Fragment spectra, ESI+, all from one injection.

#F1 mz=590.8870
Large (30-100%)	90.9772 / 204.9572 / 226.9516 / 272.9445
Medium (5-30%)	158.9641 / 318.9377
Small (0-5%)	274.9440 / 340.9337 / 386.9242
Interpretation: Reads as inorganic or metal-containing ion. Confidence 0.80. RT = 0.6 min

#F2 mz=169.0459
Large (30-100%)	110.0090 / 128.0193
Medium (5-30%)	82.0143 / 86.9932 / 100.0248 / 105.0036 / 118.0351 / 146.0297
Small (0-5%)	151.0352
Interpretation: Probably not a sample metabolite as such: magnesium adduct ion, MgC5H9N2O3+. Confidence 0.93. RT = 0.5 min

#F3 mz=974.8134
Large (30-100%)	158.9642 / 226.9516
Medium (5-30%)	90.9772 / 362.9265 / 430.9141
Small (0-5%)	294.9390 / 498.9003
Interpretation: Probably not a sample metabolite as such: salt cluster ion, C14H10O24F6Na13+. Confidence 0.88. RT = 0.6 min

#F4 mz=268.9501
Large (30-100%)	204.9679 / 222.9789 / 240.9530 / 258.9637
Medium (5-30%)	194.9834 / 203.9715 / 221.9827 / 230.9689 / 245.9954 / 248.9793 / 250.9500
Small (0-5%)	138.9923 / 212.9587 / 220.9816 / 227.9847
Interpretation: Reads as inorganic or metal-containing ion. Confidence 0.80. RT = 0.5 min

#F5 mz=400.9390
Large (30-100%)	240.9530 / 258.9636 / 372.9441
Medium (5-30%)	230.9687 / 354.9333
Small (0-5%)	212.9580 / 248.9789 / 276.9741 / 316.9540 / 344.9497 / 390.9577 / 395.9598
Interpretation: Reads as inorganic or metal-containing ion. Confidence 0.80. RT = 0.5 min

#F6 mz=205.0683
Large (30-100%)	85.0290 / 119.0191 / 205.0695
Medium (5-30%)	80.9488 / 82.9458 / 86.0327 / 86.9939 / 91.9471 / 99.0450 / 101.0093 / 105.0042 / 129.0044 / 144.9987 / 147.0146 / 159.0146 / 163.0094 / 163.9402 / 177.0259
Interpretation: Best ion formula, uncertain: C6H14NaO6+. A better scan would help confirm this. RT = 0.6 min

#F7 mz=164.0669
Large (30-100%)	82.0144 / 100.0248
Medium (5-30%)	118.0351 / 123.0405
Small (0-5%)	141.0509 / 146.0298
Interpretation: Probably not a sample metabolite as such: magnesium adduct ion, MgC6H10N3O+. Confidence 0.56. RT = 0.5 min

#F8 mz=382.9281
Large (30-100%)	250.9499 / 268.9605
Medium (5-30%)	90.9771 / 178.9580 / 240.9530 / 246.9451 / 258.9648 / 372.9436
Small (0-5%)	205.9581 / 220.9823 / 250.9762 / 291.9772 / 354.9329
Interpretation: Reads as inorganic or metal-containing ion. Confidence 0.80. RT = 0.6 min

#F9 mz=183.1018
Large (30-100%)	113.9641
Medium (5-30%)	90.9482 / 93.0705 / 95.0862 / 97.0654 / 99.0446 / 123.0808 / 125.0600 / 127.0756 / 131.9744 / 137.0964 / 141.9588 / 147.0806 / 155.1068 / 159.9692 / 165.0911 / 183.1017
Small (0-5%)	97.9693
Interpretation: Ion C10H15O3+, likely [M+H]+ of C10H14O3; structure open. Some main peaks are unassigned, so the spectrum may be mixed. RT = 2.8 min

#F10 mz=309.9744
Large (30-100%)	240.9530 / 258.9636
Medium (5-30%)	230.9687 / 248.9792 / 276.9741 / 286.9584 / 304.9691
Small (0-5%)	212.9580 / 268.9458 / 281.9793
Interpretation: Reads as inorganic or metal-containing ion. Confidence 0.80. RT = 0.5 min

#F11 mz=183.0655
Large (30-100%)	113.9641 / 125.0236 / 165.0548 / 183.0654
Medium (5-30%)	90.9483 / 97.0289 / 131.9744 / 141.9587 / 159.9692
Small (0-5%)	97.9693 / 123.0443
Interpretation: Ion C9H11O4+, likely [M+H]+ of C9H10O4; structure open. RT = 2.6 min

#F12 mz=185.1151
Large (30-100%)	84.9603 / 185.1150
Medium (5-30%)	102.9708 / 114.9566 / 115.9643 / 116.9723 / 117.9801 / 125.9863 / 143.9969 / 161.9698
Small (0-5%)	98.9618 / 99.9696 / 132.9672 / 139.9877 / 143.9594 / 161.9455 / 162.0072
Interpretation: Ion formula C8H18NaO3+; adduct and structure open. Another ion of the same compound would help confirm this. Some main peaks are unassigned, so the spectrum may be mixed. RT = 2.7 min

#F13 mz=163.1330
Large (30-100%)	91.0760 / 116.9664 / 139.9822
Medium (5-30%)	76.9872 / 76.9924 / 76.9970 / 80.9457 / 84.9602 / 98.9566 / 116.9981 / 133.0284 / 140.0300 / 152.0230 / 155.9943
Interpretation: Ion C8H19O3+, likely [M+H]+ of C8H18O3; structure open. Some main peaks are unassigned, so the spectrum may be mixed. RT = 2.7 min

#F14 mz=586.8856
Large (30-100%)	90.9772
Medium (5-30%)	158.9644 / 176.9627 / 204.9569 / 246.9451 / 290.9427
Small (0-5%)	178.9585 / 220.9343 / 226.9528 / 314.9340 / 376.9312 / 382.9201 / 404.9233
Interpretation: Reads as inorganic or metal-containing ion. Confidence 0.80. RT = 0.6 min

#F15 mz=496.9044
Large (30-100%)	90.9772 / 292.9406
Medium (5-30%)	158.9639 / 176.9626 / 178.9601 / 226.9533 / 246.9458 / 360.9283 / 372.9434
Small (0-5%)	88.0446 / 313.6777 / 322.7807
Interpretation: Reads as inorganic or metal-containing ion. Confidence 0.80. RT = 0.6 min

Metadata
Organism: Stachytarpheta cayennensis
MS platform: Q Exactive
Preparation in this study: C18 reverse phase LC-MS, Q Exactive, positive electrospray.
This injection: extract: methanol-water (4:1); material: plant; latitude and longitude as deposited: 21.64 N, 158.07 W; method: C18 reverse phase, positive mode, Q Exactive
Study: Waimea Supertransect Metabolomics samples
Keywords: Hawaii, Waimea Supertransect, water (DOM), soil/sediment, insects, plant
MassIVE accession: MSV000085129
